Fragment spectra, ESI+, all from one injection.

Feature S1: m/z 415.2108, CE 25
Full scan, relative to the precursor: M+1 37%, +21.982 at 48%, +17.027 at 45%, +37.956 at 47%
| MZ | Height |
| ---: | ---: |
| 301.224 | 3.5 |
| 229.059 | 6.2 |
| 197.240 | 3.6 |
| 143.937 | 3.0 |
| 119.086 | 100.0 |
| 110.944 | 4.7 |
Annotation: Ion formula probably C24H31O6+. Confidence 0.66. Retention time: 1337 s.
Assigned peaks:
- 119.086 C9H11+
Possible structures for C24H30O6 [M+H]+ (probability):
- Dimethyldibenzylidene sorbitol, Cc1ccc(C2OC3COC(c4ccc(C)c(C)c4)OC3C(C(O)CO)O2)cc1C (0.16)
- CCc1ccc(C2OC3COC(c4ccc(CC)cc4)OC3C(C(O)CO)O2)cc1 (0.06)
- none of these (0.78)

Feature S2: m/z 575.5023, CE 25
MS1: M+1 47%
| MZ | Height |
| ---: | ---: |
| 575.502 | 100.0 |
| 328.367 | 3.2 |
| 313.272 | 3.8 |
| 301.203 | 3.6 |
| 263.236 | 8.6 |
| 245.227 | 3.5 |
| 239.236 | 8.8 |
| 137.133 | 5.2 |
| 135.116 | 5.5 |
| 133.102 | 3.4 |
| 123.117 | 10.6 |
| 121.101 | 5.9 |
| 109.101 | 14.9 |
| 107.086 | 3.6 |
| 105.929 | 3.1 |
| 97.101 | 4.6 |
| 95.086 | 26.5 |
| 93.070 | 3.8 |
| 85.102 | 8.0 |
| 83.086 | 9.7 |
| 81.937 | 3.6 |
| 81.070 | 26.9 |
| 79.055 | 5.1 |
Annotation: Ion formula probably C37H67O4+. The call may need more than this one scan. Confidence 0.78. Retention time: 1337 s.
Assigned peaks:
- 575.502 C37H67O4+ precursor
- 245.227 C18H29+
- 137.133 C10H17+
- 133.102 C10H13+
- 123.117 C9H15+
- 121.101 C9H13+
- 109.101 C8H13+
- 107.086 C8H11+
- 97.101 C7H13+
- 95.086 C7H11+
- 93.070 C7H9+
- 85.102 C6H13+
- 83.086 C6H11+
- 81.070 C6H9+
- 79.055 C6H7+

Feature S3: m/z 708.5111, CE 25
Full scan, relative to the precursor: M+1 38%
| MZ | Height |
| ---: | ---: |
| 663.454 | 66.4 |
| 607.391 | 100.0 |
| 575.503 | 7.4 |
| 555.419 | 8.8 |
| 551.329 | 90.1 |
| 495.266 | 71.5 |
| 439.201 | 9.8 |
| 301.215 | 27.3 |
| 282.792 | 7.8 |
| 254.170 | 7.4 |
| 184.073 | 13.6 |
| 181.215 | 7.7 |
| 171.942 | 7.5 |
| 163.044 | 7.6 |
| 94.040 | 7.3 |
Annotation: Precursor loses C2H7N to 663.454. Low-mass fragments fit 94.040 C4H4N3+. Retention time: 1353 s.

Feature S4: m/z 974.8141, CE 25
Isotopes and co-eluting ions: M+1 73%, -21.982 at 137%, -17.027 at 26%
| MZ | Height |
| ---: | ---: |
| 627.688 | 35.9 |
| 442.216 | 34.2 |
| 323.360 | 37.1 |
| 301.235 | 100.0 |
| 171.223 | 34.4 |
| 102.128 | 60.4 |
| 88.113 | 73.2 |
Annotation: Ion formula probably C63H108NO6+. Retention time: 1344 s.

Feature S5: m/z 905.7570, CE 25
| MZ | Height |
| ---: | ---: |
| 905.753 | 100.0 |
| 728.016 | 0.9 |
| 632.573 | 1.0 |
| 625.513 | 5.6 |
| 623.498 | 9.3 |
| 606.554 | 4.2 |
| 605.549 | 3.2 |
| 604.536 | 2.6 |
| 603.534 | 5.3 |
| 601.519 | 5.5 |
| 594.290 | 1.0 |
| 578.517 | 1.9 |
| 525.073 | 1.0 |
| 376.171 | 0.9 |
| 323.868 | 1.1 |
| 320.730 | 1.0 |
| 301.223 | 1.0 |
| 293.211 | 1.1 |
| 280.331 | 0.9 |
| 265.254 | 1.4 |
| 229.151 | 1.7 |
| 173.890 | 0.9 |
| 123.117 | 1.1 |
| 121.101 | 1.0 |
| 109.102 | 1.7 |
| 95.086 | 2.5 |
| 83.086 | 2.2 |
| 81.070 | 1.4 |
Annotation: Low-mass fragments fit 123.117 C9H15+, 121.101 C9H13+, 109.102 C8H13+, 95.086 C7H11+, 83.086 C6H11+, 81.070 C6H9+. The spectrum may be mixed. Retention time: 1339 s.

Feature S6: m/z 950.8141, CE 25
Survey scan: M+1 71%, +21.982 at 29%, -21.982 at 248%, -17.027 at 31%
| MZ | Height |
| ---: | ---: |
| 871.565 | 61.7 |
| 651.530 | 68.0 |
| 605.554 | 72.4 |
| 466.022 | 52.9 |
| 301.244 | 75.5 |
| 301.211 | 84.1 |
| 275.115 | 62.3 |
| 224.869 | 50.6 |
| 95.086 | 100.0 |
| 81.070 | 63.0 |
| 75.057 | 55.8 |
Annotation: Ion formula probably C61H108NO6+. Retention time: 1341 s.

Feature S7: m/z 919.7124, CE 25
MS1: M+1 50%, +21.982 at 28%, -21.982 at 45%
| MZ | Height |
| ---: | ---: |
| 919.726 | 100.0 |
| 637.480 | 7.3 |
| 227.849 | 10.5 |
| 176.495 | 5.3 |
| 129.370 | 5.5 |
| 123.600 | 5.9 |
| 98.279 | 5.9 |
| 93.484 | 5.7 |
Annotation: Ion formula probably C55H101KNaO6+. This ion alone may not settle the call. Retention time: 1352 s.

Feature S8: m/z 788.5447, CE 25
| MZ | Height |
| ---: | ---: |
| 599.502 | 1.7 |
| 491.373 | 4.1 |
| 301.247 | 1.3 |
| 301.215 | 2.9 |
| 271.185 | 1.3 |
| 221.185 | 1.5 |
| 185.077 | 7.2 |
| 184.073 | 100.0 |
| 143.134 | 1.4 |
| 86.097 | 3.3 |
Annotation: Likely the lipid PS 36:2 (C42H78NO10P, [M+H]+). Confidence 0.84. The spectrum may be mixed. Retention time: 1333 s.
Assigned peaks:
- 491.373 C30H51O5+
- 184.073 C5H15NO4P+

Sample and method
Organism or sample type: Mus musculus
MS platform: Thermo Q Exactive Plus Orbitrap
Method: positive mode, reversed phase C18
Material: liver
Treatment: 24 h fasting, no NAC
Genotype: wild type
Run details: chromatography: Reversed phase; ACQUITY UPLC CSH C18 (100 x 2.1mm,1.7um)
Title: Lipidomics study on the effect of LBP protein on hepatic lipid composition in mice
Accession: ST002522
